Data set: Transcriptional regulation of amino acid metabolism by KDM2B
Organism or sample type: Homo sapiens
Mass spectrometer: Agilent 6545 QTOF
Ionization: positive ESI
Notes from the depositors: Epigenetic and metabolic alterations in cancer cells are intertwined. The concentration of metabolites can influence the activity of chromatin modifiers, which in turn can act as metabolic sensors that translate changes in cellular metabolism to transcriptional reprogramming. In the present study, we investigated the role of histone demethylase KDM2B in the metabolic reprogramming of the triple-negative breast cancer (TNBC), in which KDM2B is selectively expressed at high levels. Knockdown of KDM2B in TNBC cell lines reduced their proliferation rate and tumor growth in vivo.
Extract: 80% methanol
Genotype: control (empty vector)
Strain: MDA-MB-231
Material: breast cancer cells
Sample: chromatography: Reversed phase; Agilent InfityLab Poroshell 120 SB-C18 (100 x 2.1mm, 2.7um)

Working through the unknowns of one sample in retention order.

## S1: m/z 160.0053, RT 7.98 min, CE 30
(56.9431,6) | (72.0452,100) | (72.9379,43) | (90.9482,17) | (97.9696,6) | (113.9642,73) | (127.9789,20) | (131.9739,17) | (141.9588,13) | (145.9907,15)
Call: Likely inorganic or metal-containing ion.

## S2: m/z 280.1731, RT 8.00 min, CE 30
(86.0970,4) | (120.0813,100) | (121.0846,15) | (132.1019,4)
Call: [M+H]+ of C15H22N2O3; a weak lead is H-Phe-Leu-OH, CC(C)CC(NC(=O)C(N)Cc1ccccc1)C(=O)O or something close to it. Class: Carboxylic acids and derivatives. The selected precursor is its M+1 isotope peak.

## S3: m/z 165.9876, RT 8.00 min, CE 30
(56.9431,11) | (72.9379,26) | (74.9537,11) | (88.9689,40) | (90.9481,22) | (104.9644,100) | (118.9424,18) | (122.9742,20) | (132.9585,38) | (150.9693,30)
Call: Likely inorganic or metal-containing ion.

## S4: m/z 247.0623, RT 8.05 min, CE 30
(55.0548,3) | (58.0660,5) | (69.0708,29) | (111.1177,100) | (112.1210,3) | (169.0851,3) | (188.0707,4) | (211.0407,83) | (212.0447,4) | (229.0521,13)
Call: Mass differences fit H2O to 229.0521.

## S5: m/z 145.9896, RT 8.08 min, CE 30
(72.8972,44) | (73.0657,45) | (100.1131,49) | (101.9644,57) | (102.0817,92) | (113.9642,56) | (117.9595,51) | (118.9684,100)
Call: Likely inorganic or metal-containing ion.

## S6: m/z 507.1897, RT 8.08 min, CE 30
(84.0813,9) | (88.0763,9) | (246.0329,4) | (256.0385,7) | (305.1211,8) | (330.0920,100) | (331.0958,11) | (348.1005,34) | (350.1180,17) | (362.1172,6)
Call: Formula candidates: C26H30F3N2O3S+, score 0.54. Top candidate: [M+H]+ of C26H29F3N2O3S. If C26H30F3N2O3S+: fragment formulas: 362.1172 C23H15F3N+, 305.1211 C17H21O3S+, 88.0763 C4H10NO+, 84.0813 C5H10N+.

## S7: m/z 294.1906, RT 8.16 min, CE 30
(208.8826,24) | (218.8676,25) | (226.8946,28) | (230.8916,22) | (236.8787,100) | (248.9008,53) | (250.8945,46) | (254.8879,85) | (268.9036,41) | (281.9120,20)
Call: Likely inorganic or metal-containing ion.

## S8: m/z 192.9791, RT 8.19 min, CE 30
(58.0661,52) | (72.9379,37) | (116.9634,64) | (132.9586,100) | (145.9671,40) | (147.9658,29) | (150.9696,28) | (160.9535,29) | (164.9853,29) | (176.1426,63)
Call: Likely inorganic or metal-containing ion.

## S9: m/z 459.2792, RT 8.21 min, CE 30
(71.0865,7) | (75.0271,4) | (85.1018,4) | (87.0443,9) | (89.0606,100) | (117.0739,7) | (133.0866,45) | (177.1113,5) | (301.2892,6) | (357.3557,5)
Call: [M+H]+ of C20H42O11, probably decaethylene glycol, OCCOCCOCCOCCOCCOCCOCCOCCOCCOCCO. Class: Organooxygen compounds.
Chance of each structure for C20H42O11 [M+H]+: decaethylene glycol, OCCOCCOCCOCCOCCOCCOCCOCCOCCOCCO: 0.87; not listed: 0.13
Peaks: 133.0866: C6H13O3+ (piece *CCOCCOCCO); 89.0606: C4H9O2+ (piece *CCOCCO); 87.0443: C4H7O2+; 85.1018: C6H13+; 71.0865: C5H11+

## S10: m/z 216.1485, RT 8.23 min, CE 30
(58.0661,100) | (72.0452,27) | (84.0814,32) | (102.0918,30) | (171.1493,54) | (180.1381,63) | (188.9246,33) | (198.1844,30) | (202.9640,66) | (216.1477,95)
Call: Low-mass fragments fit 84.0814 C5H10N+.

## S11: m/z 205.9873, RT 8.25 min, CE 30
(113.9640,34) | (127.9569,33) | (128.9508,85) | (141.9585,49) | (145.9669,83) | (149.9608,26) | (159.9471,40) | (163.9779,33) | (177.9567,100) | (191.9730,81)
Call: Likely inorganic or metal-containing ion.

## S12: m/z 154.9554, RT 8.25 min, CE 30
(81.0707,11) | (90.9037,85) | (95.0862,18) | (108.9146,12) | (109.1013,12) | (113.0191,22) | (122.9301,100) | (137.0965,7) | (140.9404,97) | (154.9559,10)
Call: Mass differences fit CH4O to 122.9301, C2H6O to 108.9146.

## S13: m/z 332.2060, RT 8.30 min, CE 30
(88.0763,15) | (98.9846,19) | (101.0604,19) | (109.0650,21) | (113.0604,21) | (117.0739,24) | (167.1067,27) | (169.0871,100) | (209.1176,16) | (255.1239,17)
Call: Ion C16H30NO6+, likely [M+NH4]+ of C16H26O6; structure open.
Peaks: 255.1239: C13H19O5+ (C3H11NO lost); 169.0871: C9H13O3+ (C7H17NO3 lost); 167.1067: C10H15O2+ (C6H15NO4 lost); 113.0604: C6H9O2+; 109.0650: C7H9O+; 101.0604: C5H9O2+

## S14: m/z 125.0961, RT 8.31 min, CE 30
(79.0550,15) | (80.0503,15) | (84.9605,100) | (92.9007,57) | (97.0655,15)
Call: Ion formula C8H13O+; adduct and structure open. May be an in-source fragment.

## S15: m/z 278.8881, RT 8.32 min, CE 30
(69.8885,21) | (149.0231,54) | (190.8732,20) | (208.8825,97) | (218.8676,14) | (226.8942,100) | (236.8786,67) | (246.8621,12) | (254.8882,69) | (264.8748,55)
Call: Likely inorganic or metal-containing ion.

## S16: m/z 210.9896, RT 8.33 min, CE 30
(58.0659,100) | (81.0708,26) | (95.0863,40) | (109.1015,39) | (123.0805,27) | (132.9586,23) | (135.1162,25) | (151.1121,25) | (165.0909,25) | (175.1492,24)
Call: Not annotated.

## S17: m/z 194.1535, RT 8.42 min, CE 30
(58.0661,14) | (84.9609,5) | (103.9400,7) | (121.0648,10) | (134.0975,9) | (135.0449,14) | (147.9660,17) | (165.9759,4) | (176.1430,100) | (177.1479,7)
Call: Ion C12H20NO+, likely [M+H]+ of C12H19NO; structure open.

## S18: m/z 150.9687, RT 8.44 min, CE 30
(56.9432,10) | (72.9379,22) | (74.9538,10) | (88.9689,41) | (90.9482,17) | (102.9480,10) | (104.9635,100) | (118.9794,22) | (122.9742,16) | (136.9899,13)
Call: Likely inorganic or metal-containing ion.

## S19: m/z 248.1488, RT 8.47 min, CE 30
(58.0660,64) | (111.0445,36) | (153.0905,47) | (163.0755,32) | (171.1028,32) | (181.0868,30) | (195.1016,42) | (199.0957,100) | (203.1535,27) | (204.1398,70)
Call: Tentative composition C11H22NO5+.
Peaks: 195.1016: C11H15O3+ (2 H2O + NH3 lost); 181.0868: C10H13O3+ (CH9NO2 lost); 171.1028: C9H15O3+ (C2H7NO2 lost); 163.0755: C10H11O2+ (CH11NO3 lost); 111.0445: C6H7O2+ (C5H15NO3 lost)

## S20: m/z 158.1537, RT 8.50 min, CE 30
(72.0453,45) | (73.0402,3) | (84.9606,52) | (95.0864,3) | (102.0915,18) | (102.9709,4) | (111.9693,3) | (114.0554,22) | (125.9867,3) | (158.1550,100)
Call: Ion C9H20NO+, likely [M+H]+ of C9H19NO; structure open.

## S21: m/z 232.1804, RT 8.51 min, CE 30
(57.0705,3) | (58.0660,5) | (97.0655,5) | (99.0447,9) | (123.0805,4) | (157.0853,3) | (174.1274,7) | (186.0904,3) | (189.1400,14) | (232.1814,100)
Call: Tentative composition C14H22N3+. The call may need more than this one scan.

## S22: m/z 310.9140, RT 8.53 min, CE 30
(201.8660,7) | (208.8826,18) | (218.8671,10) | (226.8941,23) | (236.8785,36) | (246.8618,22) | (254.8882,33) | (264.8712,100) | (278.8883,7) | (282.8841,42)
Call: Likely inorganic or metal-containing ion.

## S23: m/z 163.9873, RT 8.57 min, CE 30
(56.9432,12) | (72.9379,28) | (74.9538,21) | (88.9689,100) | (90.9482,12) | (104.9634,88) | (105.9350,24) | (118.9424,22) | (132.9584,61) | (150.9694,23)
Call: Likely inorganic or metal-containing ion.

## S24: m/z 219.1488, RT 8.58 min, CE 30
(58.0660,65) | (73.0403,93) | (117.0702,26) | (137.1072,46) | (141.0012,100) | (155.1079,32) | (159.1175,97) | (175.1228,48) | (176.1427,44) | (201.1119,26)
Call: Low-mass fragments fit 159.1175 C12H15+, 117.0702 C9H9+, 73.0403 C2H5N2O+.

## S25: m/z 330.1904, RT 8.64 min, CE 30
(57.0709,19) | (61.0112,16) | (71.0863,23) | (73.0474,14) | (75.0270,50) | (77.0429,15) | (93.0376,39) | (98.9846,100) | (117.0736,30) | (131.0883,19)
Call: Low-mass fragments fit 71.0863 C5H11+.

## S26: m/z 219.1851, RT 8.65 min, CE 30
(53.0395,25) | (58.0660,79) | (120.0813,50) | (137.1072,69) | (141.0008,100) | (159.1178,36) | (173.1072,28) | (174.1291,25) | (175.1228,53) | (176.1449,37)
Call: Mass differences fit C2H7N to 174.1291. Low-mass fragments fit 159.1178 C12H15+, 120.0813 C8H10N+.

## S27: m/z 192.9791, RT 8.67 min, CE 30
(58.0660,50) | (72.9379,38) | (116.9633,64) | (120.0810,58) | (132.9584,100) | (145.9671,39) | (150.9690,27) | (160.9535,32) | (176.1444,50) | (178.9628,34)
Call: Likely inorganic or metal-containing ion.

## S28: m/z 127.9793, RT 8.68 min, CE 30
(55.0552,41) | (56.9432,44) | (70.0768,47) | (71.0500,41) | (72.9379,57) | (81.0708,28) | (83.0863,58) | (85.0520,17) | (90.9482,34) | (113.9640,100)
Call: Likely inorganic or metal-containing ion. A better scan would help confirm this.

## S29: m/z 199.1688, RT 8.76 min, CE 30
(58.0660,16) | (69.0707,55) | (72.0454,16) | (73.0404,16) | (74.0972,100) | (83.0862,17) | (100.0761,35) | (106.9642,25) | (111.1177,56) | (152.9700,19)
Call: Tentative composition C12H23O2+. The call may need more than this one scan.

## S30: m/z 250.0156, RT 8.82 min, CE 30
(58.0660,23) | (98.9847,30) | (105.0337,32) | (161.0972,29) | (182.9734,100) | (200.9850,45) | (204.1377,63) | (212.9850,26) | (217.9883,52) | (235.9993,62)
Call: No annotation.

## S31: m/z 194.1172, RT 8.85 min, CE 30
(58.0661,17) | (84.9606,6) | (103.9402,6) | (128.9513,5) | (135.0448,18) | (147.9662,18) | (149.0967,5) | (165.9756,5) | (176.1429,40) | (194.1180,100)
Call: Tentative composition C11H16NO2+. This ion alone may not settle the call.

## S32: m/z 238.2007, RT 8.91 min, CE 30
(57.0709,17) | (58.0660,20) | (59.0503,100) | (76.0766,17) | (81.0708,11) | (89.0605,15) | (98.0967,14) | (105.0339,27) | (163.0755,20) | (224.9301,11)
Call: Tentative composition C11H28NO4+.
Peaks: 98.0967: C6H12N+ (C5H16O4 lost); 89.0605: C4H9O2+ (C7H19NO2 lost); 81.0708: C6H9+ (C5H19NO4 lost); 76.0766: C3H10NO+ (C8H18O3 lost); 59.0503: C3H7O+ (C8H21NO3 lost); 58.0660: C3H8N+ (C8H20O4 lost); 57.0709: C4H9+ (C7H19NO4 lost)

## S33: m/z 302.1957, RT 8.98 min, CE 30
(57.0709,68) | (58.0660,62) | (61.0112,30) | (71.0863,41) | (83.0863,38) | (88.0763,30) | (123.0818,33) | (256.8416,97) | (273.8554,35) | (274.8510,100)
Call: Ion formula C15H28NO5+; adduct and structure open. A better scan would help confirm this.

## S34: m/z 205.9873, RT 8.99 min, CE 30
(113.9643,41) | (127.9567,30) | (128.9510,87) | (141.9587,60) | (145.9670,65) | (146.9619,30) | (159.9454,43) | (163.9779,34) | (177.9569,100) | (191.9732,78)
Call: Likely inorganic or metal-containing ion.
